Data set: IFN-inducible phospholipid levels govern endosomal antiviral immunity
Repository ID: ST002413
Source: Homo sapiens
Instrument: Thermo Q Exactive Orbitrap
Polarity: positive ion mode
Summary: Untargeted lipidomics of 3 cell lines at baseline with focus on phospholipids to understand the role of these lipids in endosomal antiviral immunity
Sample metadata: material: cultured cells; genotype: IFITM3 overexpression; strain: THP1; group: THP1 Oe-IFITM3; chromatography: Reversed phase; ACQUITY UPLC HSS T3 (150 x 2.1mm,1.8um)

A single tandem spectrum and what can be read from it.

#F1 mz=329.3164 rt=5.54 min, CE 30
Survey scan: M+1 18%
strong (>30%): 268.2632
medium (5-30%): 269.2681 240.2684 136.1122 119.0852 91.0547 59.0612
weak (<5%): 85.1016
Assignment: Ion formula probably C19H41N2O2+. This scan alone may not settle the call.
